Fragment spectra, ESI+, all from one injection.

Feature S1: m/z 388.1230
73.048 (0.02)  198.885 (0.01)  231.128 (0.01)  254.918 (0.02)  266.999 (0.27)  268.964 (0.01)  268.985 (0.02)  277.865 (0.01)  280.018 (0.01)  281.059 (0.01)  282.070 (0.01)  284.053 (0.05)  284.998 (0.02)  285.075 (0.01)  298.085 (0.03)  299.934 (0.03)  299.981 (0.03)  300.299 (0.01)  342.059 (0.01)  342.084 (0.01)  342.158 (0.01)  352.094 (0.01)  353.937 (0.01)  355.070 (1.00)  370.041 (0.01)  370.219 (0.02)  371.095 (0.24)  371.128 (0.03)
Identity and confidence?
Likely siloxane background ion. It comes off at 640 s.

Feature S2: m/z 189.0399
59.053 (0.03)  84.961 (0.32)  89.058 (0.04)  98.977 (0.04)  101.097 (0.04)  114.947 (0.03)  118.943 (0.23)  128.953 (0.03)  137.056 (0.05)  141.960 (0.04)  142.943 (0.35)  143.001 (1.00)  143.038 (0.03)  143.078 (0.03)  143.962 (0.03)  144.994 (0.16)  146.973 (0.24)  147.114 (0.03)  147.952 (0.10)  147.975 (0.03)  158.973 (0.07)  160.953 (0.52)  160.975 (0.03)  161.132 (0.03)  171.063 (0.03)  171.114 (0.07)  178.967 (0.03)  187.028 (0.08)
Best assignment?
Likely metal adduct ion. It comes off at 564 s.

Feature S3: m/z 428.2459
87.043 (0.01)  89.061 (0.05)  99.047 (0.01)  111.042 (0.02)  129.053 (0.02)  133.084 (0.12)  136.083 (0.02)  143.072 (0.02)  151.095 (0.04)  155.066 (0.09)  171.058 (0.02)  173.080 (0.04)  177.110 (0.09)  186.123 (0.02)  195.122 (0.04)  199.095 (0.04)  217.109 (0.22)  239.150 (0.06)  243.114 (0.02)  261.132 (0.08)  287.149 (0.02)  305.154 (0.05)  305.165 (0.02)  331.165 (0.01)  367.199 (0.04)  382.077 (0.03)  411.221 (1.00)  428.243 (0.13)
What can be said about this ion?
C18H38NO10+; most likely C18H34O10 as [M+NH4]+. No structure assigned. It comes off at 706 s.
Chance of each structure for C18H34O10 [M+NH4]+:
  OCCOCCOCCOCCOCCOC1COC2C(OCCO)COC12 (in silico): 0.07
  OCCOCCOCCOCCOCCOCCOC1COC2C(O)COC12 (in silico): 0.05
  something else: 0.88
Assigned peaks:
  m/z 89.061 C4H9O2+
  m/z 173.080 C8H13O4+
  m/z 217.109 C10H17O5+
  m/z 239.150 C10H23O6+
  m/z 367.199 C16H31O9+ loss of C2H7NO
  m/z 411.221 C18H35O10+ loss of NH3

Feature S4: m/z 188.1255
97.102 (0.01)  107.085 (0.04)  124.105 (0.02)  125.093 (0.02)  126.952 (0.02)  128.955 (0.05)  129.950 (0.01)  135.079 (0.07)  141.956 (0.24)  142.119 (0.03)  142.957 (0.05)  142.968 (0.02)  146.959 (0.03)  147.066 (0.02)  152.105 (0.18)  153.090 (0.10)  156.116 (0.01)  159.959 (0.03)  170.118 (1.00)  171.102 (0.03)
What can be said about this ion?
C9H18NO3+; most likely C9H17NO3 as [M+H]+. No structure assigned. A better scan would help confirm this. It comes off at 726 s.
Chance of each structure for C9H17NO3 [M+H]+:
  9-amino-9-oxononanoic acid, NC(=O)CCCCCCCC(=O)O: 0.25
  3-(2-amino-2-oxoethyl)-5-methylhexanoic acid, CC(C)CC(CC(N)=O)CC(=O)O: 0.04
  something else: 0.71
Assigned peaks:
  m/z 135.079 C9H11O+ loss of 2 H2O + NH3
  m/z 153.090 C9H13O2+ loss of H2O + NH3
  m/z 170.118 C9H16NO2+ loss of H2O

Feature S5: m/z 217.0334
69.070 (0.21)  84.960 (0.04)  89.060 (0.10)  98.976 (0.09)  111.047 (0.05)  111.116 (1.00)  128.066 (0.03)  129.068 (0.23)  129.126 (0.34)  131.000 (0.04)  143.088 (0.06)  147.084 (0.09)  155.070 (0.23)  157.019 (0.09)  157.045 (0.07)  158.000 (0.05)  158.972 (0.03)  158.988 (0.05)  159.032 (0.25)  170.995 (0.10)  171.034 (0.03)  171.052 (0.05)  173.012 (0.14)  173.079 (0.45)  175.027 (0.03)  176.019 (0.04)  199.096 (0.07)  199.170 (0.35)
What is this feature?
By mass alone: 89.060 C4H9O2+. It comes off at 549 s.

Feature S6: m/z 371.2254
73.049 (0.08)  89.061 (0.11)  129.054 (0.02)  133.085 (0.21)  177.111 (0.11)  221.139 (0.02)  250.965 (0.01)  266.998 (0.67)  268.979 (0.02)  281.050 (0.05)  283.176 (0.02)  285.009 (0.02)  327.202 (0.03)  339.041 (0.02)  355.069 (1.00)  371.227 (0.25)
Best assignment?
Likely siloxane background ion. It comes off at 712 s.

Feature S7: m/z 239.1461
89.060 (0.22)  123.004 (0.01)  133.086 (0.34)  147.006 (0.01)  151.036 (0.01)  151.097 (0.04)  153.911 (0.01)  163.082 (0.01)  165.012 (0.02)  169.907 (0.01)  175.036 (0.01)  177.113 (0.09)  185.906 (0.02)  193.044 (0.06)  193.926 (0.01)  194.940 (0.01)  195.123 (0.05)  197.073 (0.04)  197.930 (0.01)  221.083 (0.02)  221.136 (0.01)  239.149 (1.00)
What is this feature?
[M+H]+ of C10H22O6, probably pentaethylene glycol, OCCOCCOCCOCCOCCO. It comes off at 615 s.
Chance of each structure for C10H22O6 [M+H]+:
  pentaethylene glycol, OCCOCCOCCOCCOCCO: 0.86
  something else: 0.14
Assigned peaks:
  m/z 89.060 C4H9O2+
  m/z 133.086 C6H13O3+
  m/z 151.097 C6H15O4+ loss of C4H8O2
  m/z 177.113 C8H17O4+ loss of C2H6O2
  m/z 195.123 C8H19O5+ loss of C2H4O
  m/z 239.149 C10H23O6+ (precursor)

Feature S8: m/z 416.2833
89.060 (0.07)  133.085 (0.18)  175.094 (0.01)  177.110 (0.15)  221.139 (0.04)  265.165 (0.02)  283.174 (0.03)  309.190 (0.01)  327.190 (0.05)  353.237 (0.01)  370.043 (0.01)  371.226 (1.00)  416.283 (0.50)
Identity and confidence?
Neutral losses: C2H7N to 371.226. By mass alone: 89.060 C4H9O2+. It comes off at 713 s.

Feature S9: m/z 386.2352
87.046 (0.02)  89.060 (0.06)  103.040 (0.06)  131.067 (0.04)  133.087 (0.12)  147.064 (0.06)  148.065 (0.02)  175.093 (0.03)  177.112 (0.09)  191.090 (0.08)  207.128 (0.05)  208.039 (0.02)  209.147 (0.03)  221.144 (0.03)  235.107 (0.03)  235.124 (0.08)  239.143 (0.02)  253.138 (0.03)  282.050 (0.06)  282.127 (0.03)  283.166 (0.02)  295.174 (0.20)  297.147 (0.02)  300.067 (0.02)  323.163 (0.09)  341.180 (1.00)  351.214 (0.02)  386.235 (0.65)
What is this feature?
Neutral losses: C2H7N to 341.180, C3H9NO2 to 295.174. By mass alone: 89.060 C4H9O2+. It comes off at 695 s.

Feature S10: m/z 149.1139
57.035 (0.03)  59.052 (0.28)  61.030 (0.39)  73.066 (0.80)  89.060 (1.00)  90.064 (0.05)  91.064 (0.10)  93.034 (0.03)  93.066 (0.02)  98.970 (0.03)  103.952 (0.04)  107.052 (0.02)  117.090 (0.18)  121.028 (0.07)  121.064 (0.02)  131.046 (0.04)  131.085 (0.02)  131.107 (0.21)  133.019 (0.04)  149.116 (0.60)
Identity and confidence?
No confident match or formula. It comes off at 647 s.

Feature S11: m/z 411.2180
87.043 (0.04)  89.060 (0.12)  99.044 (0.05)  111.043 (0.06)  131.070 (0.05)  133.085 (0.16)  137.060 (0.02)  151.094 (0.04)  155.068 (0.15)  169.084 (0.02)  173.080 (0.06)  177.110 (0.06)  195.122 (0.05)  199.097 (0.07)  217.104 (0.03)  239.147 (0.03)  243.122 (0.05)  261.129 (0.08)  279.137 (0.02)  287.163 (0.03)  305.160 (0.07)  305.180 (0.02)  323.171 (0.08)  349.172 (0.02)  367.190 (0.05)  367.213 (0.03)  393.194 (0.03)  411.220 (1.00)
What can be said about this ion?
Composition C18H35O10+; not identified further. A better scan would help confirm this. It comes off at 710 s.
Chance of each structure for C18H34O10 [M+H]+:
  bis[2-[2-(2-hydroxyethoxy)ethoxy]ethyl] hexanedioate, O=C(CCCCC(=O)OCCOCCOCCO)OCCOCCOCCO: 0.24
  bis[4-hydroxy-2-(2-hydroxyethoxy)butyl] hexanedioate, O=C(CCCCC(=O)OCC(CCO)OCCO)OCC(CCO)OCCO: 0.04
  CC(=O)OCCOCCOCCOCCOCCOCCOCCOC(C)=O: 0.03
  something else: 0.69
Assigned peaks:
  m/z 87.043 C4H7O2+
  m/z 89.060 C4H9O2+
  m/z 99.044 C5H7O2+
  m/z 111.043 C6H7O2+
  m/z 131.070 C6H11O3+
  m/z 133.085 C6H13O3+
  m/z 137.060 C8H9O2+
  m/z 173.080 C8H13O4+
  m/z 177.110 C8H17O4+
  m/z 195.122 C8H19O5+
  m/z 199.097 C10H15O4+
  m/z 217.104 C17H13+
  m/z 239.147 C10H23O6+
  m/z 305.160 C14H25O7+
  m/z 323.171 C14H27O8+ loss of C4H8O2
  m/z 411.220 C18H35O10+ (precursor)

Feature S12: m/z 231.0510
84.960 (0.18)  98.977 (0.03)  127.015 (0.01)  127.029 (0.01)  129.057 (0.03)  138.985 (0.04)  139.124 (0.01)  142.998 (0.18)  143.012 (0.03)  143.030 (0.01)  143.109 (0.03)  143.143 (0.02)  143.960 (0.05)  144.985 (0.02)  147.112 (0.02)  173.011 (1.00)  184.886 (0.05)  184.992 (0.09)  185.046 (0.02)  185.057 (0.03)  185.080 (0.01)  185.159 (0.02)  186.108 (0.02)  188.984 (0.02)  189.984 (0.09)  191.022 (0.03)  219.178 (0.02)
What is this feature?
Ranked ion formulas (unconfirmed): C10H7N4O3+ (37% of fragment height). It comes off at 539 s.

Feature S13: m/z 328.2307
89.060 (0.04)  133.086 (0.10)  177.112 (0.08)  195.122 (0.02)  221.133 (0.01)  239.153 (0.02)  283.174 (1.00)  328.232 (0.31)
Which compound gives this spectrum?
[M+NH4]+ of C14H30O7; best candidate, uncertain: CCOCCOCCOCCOCCOCCOCCO. It comes off at 655 s.
Chance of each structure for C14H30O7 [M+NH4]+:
  CCOCCOCCOCCOCCOCCOCCO: 0.60
  something else: 0.40
Assigned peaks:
  m/z 89.060 C4H9O2+
  m/z 133.086 C6H13O3+
  m/z 177.112 C8H17O4+
  m/z 283.174 C12H27O7+ loss of C2H7N
  m/z 328.232 C14H34NO7+ (precursor)

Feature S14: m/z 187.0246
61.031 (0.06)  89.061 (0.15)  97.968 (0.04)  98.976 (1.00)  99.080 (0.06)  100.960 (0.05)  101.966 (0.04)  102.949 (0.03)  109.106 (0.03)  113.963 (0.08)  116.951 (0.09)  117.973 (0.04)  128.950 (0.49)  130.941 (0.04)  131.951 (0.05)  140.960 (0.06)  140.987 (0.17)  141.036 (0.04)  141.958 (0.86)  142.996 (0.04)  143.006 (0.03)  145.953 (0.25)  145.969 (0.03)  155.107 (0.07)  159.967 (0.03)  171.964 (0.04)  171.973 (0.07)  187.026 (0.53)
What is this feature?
Likely inorganic or metal-containing ion. It comes off at 541 s.

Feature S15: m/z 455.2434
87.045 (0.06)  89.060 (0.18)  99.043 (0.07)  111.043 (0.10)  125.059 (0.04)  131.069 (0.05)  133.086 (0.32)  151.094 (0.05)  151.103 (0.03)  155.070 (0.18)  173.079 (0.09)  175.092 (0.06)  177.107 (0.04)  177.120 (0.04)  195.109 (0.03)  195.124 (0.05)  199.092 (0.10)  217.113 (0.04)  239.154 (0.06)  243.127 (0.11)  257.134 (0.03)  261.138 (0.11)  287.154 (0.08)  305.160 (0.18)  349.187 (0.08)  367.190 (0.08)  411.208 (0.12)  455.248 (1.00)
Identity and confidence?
C20H39O11+; most likely C20H38O11 as [M+H]+. No structure assigned. It comes off at 732 s.
Assigned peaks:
  m/z 87.045 C4H7O2+
  m/z 89.060 C4H9O2+
  m/z 99.043 C5H7O2+
  m/z 111.043 C6H7O2+
  m/z 125.059 C7H9O2+
  m/z 131.069 C6H11O3+
  m/z 133.086 C6H13O3+
  m/z 155.070 C8H11O3+
  m/z 195.124 C8H19O5+
  m/z 305.160 C14H25O7+
  m/z 349.187 C16H29O8+
  m/z 455.248 C20H39O11+ (precursor)

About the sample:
MS platform: TripleTOF 5600
Study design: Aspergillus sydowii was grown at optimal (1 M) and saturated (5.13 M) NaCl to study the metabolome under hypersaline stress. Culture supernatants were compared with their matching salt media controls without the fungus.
This injection: method: TripleTOF 5600+ positive, Phenyl-Hexyl nanoLC; run type: blank
Data set: Untargeted Metabolomics of cell-free extracts from Aspergillus sydowii grown under low- and high-salt conditions
MassIVE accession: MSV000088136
